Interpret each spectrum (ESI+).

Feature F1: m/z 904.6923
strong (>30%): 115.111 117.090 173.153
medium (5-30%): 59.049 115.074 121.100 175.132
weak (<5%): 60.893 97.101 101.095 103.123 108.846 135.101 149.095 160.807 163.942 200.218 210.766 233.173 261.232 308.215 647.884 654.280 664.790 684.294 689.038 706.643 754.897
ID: Ion formula probably C46H98NO15+. RT 670 s.
Candidates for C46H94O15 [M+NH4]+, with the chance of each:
- CCCCOCC(C)OCC(C)OCC(C)OCC(C)OCC(C)OCC(C)OCC(C)OCC(C)OCC(C)OCC(C)OCC(C)OCC(C)OCC(C)OCC(C)O 38%
- CCCCOC(C)COC(C)COC(C)COC(C)COC(C)COC(C)COC(C)COC(C)COC(C)COC(C)COC(C)COC(C)COC(C)COC(C)CO 11%
- none of these 51%
Fragment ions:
- m/z 59.049 C3H7O+
- m/z 115.074 C6H11O2+
- m/z 115.111 C7H15O+
- m/z 117.090 C6H13O2+
- m/z 121.100 C9H13+
- m/z 173.153 C10H21O2+
- m/z 175.132 C9H19O3+
- m/z 233.173 C12H25O4+

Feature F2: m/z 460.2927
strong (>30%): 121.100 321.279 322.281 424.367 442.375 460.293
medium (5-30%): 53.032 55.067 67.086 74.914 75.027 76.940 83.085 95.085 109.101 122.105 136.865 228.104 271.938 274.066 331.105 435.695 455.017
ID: Small ions: 121.100 C9H13+, 109.101 C8H13+, 95.085 C7H11+, 83.085 C6H11+. RT 666 s.

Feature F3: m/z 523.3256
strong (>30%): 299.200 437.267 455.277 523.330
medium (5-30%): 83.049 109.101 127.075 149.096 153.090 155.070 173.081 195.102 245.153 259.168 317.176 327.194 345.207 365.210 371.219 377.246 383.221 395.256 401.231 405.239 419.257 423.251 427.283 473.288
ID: Ion C29H47O8+, likely [M+H]+ of C29H46O8; structure open. RT 637 s.
Fragment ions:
- m/z 83.049 C5H7O+
- m/z 109.101 C8H13+
- m/z 127.075 C7H11O2+
- m/z 149.096 C10H13O+
- m/z 153.090 C9H13O2+
- m/z 155.070 C8H11O3+
- m/z 173.081 C8H13O4+
- m/z 195.102 C11H15O3+
- m/z 245.153 C16H21O2+
- m/z 259.168 C17H23O2+
- m/z 299.200 C20H27O2+
- m/z 377.246 C26H33O2+
- m/z 395.256 C26H35O3+
- m/z 419.257 C28H35O3+
- m/z 423.251 C27H35O4+
- m/z 427.283 C27H39O4+ (loss of C2H8O4)
- m/z 437.267 C28H37O4+ (loss of CH10O4)
- m/z 455.277 C28H39O5+ (loss of CH8O3)
- m/z 473.288 C28H41O6+ (loss of CH6O2)
- m/z 523.330 C29H47O8+ precursor

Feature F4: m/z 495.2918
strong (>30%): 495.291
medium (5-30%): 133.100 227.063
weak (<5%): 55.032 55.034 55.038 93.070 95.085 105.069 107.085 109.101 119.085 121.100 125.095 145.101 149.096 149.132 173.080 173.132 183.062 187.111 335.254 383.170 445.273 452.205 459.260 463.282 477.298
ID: Ion C25H44NaO8+, likely [M+Na]+ of C25H44O8; structure open. Another ion of the same compound would help confirm this. RT 630 s.
Fragment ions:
- m/z 93.070 C7H9+
- m/z 95.085 C7H11+
- m/z 105.069 C8H9+
- m/z 107.085 C8H11+
- m/z 109.101 C8H13+
- m/z 119.085 C9H11+
- m/z 121.100 C9H13+
- m/z 125.095 C8H13O+
- m/z 133.100 C10H13+
- m/z 145.101 C11H13+
- m/z 149.096 C10H13O+
- m/z 149.132 C11H17+
- m/z 173.080 C8H13O4+
- m/z 173.132 C13H17+
- m/z 183.062 C7H12NaO4+
- m/z 187.111 C13H15O+
- m/z 335.254 C19H36NaO3+
- m/z 495.291 C25H44NaO8+ precursor

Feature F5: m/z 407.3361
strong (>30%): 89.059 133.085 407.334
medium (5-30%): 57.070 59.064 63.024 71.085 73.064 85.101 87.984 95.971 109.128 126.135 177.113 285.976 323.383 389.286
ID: [M+H]+ of C22H46O6; probably Laureth-5, CCCCCCCCCCCCOCCOCCOCCOCCOCCO or a near isomer. Class: Organooxygen compounds. RT 616 s.
Candidates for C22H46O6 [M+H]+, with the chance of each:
- Laureth-5, CCCCCCCCCCCCOCCOCCOCCOCCOCCO 86%
- none of these 14%
Fragment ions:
- m/z 57.070 C4H9+
- m/z 71.085 C5H11+
- m/z 73.064 C4H9O+
- m/z 85.101 C6H13+
- m/z 407.334 C22H47O6+ precursor

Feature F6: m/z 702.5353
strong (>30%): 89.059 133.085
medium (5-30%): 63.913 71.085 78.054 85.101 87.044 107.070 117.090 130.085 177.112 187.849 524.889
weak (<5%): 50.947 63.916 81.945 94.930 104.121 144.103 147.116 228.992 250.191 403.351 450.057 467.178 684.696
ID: Ion C35H76NO12+, likely [M+NH4]+ of C35H72O12; structure open. Class: Organooxygen compounds. RT 628 s.
Candidates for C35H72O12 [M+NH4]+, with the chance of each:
- CCCCCCCCCCCCCOCCOCCOCCOCCOCCOCCOCCOCCOCCOCCOCCO 49%
- CC(C)CCCCCCCCCCOCCOCCOCCOCCOCCOCCOCCOCCOCCOCCOCCO 3%
- none of these 48%
Fragment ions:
- m/z 71.085 C5H11+
- m/z 85.101 C6H13+
- m/z 87.044 C4H7O2+
- m/z 89.059 C4H9O2+
- m/z 107.070 C4H11O3+
- m/z 117.090 C6H13O2+
- m/z 133.085 C6H13O3+
- m/z 147.116 C11H15+
- m/z 177.112 C8H17O4+

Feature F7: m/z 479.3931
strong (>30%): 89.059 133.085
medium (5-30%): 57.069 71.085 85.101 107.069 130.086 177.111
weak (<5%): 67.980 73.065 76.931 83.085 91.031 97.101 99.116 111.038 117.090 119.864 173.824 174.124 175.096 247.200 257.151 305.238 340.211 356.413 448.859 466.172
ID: Tentatively 3,6,9,12,15,18-Hexaoxadotriacontan-1-ol, CCCCCCCCCCCCCCOCCOCCOCCOCCOCCOCCO or a related isomer (C26H54O7, [M+H]+). Class: Organooxygen compounds. RT 649 s.
Candidates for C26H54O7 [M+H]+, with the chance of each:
- 3,6,9,12,15,18-Hexaoxadotriacontan-1-ol, CCCCCCCCCCCCCCOCCOCCOCCOCCOCCOCCO 65%
- none of these 35%
Fragment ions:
- m/z 57.069 C4H9+
- m/z 71.085 C5H11+
- m/z 85.101 C6H13+
- m/z 97.101 C7H13+
- m/z 107.069 C4H11O3+

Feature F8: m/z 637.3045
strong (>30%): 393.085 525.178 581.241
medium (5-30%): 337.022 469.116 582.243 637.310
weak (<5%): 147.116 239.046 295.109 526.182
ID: Ion formula probably C33H51O8P2+. RT 636 s.
Candidates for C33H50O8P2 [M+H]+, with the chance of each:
- CC(C)(C)c1ccc(OP2(=O)OCC3(CO2)COP(=O)(Oc2ccc(C(C)(C)C)cc2C(C)(C)C)OC3)c(C(C)(C)C)c1 47%
- none of these 53%
Fragment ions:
- m/z 147.116 C11H15+
- m/z 239.046 C11H12O4P+
- m/z 337.022 C11H15O8P2+
- m/z 393.085 C15H23O8P2+
- m/z 469.116 C21H27O8P2+
- m/z 525.178 C25H35O8P2+
- m/z 581.241 C29H43O8P2+ (loss of C4H8)
- m/z 637.310 C33H51O8P2+ precursor

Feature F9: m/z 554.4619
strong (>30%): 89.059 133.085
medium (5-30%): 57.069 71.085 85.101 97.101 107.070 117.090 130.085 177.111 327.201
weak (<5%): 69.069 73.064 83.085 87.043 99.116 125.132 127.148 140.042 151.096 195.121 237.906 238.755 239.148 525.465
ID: Tentatively CCCCCCCCCCCCCCCOCCOCCOCCOCCOCCOCCOCCO or a related isomer (C29H60O8, [M+NH4]+). Class: Organooxygen compounds. RT 661 s.
Candidates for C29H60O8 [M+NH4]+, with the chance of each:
- CCCCCCCCCCCCCCCOCCOCCOCCOCCOCCOCCOCCO 63%
- none of these 37%
Fragment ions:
- m/z 57.069 C4H9+
- m/z 71.085 C5H11+
- m/z 73.064 C4H9O+
- m/z 85.101 C6H13+
- m/z 87.043 C4H7O2+
- m/z 97.101 C7H13+
- m/z 107.070 C4H11O3+
- m/z 117.090 C6H13O2+
- m/z 239.148 C10H23O6+

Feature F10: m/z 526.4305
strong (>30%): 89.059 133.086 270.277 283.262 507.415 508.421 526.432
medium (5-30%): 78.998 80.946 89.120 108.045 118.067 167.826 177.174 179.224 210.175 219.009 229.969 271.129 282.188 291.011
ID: The ion is C27H60NO8+. A better scan would help confirm this. RT 628 s.

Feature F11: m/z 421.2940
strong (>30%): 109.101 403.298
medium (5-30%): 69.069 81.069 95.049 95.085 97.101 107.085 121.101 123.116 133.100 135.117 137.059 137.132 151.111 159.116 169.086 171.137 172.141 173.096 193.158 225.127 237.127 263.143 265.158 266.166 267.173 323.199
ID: Small ions: 171.137 C10H19O2+, 159.116 C12H15+, 151.111 C10H15O+, 137.132 C10H17+, 137.059 C8H9O2+, 135.117 C10H15+, 133.100 C10H13+, 123.116 C9H15+, 121.101 C9H13+, 109.101 C8H13+, 107.085 C8H11+, 97.101 C7H13+, 95.085 C7H11+, 95.049 C6H7O+, 81.069 C6H9+, 69.069 C5H9+. RT 640 s.

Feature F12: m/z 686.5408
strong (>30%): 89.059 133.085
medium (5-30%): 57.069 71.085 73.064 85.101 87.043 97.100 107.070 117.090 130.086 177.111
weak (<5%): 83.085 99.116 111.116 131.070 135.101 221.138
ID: Tentatively CCCCCCCCCCCCCCCOCCOCCOCCOCCOCCOCCOCCOCCOCCOCCO or a related isomer (C35H72O11, [M+NH4]+). Class: Organooxygen compounds. RT 658 s.
Candidates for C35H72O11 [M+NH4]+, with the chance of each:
- CCCCCCCCCCCCCCCOCCOCCOCCOCCOCCOCCOCCOCCOCCOCCO 40%
- none of these 60%
Fragment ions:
- m/z 57.069 C4H9+
- m/z 71.085 C5H11+
- m/z 73.064 C4H9O+
- m/z 85.101 C6H13+
- m/z 87.043 C4H7O2+
- m/z 89.059 C4H9O2+
- m/z 97.100 C7H13+
- m/z 107.070 C4H11O3+
- m/z 111.116 C8H15+
- m/z 117.090 C6H13O2+
- m/z 133.085 C6H13O3+
- m/z 177.111 C8H17O4+

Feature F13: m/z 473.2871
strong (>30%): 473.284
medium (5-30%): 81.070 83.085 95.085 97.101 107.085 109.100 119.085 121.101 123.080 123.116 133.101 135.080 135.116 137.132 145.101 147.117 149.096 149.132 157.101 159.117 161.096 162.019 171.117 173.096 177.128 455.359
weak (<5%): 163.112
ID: Small ions: 149.096 C10H13O+, 147.117 C11H15+, 145.101 C11H13+, 137.132 C10H17+, 135.116 C10H15+, 135.080 C9H11O+, 133.101 C10H13+, 123.116 C9H15+, 121.101 C9H13+, 119.085 C9H11+, 109.100 C8H13+, 107.085 C8H11+, 97.101 C7H13+, 95.085 C7H11+, 83.085 C6H11+, 81.070 C6H9+. RT 621 s.

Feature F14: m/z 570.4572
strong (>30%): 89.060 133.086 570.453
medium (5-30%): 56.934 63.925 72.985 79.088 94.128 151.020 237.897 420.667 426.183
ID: The ion is C29H64NO9+. A better scan would help confirm this. RT 626 s.

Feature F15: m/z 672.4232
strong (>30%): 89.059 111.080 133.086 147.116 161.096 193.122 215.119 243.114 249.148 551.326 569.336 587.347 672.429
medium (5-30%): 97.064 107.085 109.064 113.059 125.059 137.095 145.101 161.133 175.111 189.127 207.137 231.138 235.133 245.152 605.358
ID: Small ions: 147.116 C11H15+, 145.101 C11H13+, 137.095 C9H13O+, 133.086 C6H13O3+, 125.059 C7H9O2+, 113.059 C6H9O2+, 111.080 C7H11O+, 109.064 C7H9O+, 107.085 C8H11+, 97.064 C6H9O+, 89.059 C4H9O2+. Often a marker: 133.086 (polyethylene glycol unit), 89.059 (polyethylene glycol unit); isomers are possible. RT 638 s.

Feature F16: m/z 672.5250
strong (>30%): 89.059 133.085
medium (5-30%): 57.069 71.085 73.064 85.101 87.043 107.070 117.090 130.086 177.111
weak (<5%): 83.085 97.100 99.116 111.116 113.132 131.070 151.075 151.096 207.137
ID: Tentatively CCCCCCCCCCCCCCOCCOCCOCCOCCOCCOCCOCCOCCOCCOCCO or a related isomer (C34H70O11, [M+NH4]+). Class: Organooxygen compounds. RT 645 s.
Candidates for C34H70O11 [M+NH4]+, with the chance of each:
- CCCCCCCCCCCCCCOCCOCCOCCOCCOCCOCCOCCOCCOCCOCCO 59%
- none of these 41%
Fragment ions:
- m/z 57.069 C4H9+
- m/z 71.085 C5H11+
- m/z 73.064 C4H9O+
- m/z 83.085 C6H11+
- m/z 85.101 C6H13+
- m/z 87.043 C4H7O2+
- m/z 89.059 C4H9O2+
- m/z 97.100 C7H13+
- m/z 107.070 C4H11O3+
- m/z 117.090 C6H13O2+
- m/z 133.085 C6H13O3+
- m/z 177.111 C8H17O4+

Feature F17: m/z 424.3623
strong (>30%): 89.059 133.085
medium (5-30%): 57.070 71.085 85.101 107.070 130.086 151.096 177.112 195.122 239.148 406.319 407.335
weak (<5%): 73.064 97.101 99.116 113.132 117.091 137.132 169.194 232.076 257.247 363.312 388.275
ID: [M+NH4]+ of C22H46O6; probably Laureth-5, CCCCCCCCCCCCOCCOCCOCCOCCOCCO or a near isomer. Class: Organooxygen compounds. RT 671 s.
Candidates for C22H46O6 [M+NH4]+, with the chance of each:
- Laureth-5, CCCCCCCCCCCCOCCOCCOCCOCCOCCO 72%
- none of these 28%
Fragment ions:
- m/z 57.070 C4H9+
- m/z 71.085 C5H11+
- m/z 85.101 C6H13+
- m/z 97.101 C7H13+
- m/z 107.070 C4H11O3+
- m/z 151.096 C6H15O4+
- m/z 195.122 C8H19O5+
- m/z 239.148 C10H23O6+
- m/z 407.335 C22H47O6+ (loss of NH3)

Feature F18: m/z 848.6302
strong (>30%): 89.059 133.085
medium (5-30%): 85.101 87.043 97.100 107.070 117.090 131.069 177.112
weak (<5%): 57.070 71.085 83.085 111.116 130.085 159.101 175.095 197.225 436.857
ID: Ion C42H90NO15+, likely [M+NH4]+ of C42H86O15; structure open. Class: Organooxygen compounds. RT 640 s.
Candidates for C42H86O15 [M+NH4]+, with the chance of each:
- CCCCCCCCCCCCCCOCCOCCOCCOCCOCCOCCOCCOCCOCCOCCOCCOCCOCCOCCO 47%
- none of these 53%
Fragment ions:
- m/z 83.085 C6H11+
- m/z 85.101 C6H13+
- m/z 87.043 C4H7O2+
- m/z 89.059 C4H9O2+
- m/z 97.100 C7H13+
- m/z 107.070 C4H11O3+
- m/z 117.090 C6H13O2+
- m/z 131.069 C6H11O3+
- m/z 133.085 C6H13O3+
- m/z 177.112 C8H17O4+

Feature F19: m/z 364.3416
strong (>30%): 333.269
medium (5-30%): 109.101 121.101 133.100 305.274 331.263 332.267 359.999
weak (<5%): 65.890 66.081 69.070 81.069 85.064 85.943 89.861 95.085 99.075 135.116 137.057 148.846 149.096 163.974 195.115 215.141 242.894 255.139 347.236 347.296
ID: Ion formula probably C20H46NO4+. A better scan would help confirm this. Much of the strong signal is not assigned to this ion. RT 652 s.

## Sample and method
Source given for the study: environmental samples
Acquired on: LTQ Orbitrap Elite
This injection: setting: coastal pier, diel sampling; material: seawater dissolved organic matter; method: positive mode DDA LC-MS/MS, LTQ Orbitrap Elite; extract: PPL solid-phase extraction
Dataset: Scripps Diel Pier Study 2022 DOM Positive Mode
